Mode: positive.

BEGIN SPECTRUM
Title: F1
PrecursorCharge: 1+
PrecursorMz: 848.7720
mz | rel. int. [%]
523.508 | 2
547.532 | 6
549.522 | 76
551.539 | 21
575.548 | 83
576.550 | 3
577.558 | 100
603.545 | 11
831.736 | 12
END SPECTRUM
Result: Tentative composition C53H102NO6+. tR 1674 s.

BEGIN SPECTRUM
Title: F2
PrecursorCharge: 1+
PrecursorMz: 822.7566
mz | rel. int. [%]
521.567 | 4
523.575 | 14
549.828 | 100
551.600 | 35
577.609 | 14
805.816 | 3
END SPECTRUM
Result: Tentative composition C51H100NO6+. This scan alone may not settle the call. Much of the strong signal is not assigned to this ion. tR 1675 s.

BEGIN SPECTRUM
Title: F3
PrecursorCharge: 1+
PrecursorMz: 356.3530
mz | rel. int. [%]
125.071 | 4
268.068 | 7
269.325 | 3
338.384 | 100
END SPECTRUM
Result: Ion formula C22H46NO2+; adduct and structure open. Much of the strong signal is not assigned to this ion. tR 1675 s.

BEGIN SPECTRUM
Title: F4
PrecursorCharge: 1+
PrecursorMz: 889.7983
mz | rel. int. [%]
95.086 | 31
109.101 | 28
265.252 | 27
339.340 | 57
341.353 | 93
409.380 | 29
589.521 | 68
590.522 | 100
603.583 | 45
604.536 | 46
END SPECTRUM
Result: Tentative composition C55H105N2O6+. Another ion of the same compound would help confirm this. tR 1676 s.

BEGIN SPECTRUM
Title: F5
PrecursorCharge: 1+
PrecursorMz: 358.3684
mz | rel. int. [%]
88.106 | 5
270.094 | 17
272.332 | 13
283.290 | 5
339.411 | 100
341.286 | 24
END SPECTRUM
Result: Tentative composition C22H48NO2+. Much of the strong signal is not assigned to this ion. tR 1676 s.

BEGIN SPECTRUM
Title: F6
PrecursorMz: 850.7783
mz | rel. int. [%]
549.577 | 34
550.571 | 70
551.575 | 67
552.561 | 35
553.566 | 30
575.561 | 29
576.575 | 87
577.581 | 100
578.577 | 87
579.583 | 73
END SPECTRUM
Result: Tentative composition C53H102NO6+. The selected precursor is its M+2 isotope peak. tR 1677 s.

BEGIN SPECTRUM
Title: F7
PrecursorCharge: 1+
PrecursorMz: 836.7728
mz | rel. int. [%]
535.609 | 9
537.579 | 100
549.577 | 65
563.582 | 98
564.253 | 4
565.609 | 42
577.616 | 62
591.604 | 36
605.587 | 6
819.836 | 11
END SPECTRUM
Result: Tentative composition C52H102NO6+. This scan alone may not settle the call. tR 1678 s.

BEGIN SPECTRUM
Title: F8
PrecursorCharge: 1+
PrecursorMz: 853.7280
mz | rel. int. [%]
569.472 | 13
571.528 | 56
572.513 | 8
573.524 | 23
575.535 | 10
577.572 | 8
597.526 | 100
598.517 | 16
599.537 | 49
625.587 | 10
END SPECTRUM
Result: Ion C53H98NaO6+, likely [M+Na]+ of C53H98O6; structure open. This scan alone may not settle the call. Estimated probability 0.89. tR 1678 s.

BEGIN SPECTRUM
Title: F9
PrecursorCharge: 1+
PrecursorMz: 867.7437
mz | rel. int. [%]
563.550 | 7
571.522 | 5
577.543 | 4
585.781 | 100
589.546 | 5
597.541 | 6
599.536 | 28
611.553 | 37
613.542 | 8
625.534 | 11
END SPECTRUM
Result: Ion formula C54H100NaO6+; adduct and structure open. This scan alone may not settle the call. tR 1682 s.

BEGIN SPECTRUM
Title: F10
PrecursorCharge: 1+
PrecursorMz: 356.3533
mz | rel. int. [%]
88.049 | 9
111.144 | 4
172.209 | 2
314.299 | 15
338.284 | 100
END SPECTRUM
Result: Ion formula C22H46NO2+; adduct and structure open. Much of the strong signal is not assigned to this ion. tR 1683 s.

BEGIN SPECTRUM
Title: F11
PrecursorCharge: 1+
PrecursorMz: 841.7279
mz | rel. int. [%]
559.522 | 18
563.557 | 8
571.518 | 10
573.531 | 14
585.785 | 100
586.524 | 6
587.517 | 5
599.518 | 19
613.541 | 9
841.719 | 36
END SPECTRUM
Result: Ion formula C52H98NaO6+; adduct and structure open. This scan alone may not settle the call. Much of the strong signal is not assigned to this ion. tR 1683 s.

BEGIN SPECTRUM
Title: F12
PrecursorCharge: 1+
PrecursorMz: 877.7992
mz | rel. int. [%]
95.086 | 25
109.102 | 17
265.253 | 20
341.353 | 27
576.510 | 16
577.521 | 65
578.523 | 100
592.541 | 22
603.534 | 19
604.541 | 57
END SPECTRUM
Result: Tentative composition C54H105N2O6+. Another ion of the same compound would help confirm this. Estimated probability 0.80. tR 1687 s.

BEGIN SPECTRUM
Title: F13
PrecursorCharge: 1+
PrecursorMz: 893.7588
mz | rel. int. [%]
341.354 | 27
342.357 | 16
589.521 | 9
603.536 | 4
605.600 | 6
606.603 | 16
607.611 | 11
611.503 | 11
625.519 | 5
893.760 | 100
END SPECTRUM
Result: Tentative composition C56H102NaO6+. tR 1688 s.

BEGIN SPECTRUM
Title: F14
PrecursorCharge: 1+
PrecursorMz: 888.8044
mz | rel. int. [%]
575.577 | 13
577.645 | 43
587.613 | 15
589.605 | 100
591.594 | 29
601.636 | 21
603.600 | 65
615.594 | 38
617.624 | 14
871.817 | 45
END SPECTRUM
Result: Tentative composition C56H106NO6+. tR 1689 s.

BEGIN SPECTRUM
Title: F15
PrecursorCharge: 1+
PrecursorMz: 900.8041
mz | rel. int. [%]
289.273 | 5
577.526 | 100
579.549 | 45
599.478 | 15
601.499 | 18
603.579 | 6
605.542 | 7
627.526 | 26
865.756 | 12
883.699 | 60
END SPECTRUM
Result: Tentative composition C57H106NO6+. tR 1689 s.

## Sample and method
Sample origin: Homo sapiens
MS platform: LTQ Orbitrap Velos
Run details: time: 48 h; strain: HEK293T; material: cells; treatment: viral protein NSP5 plasmid
Dataset: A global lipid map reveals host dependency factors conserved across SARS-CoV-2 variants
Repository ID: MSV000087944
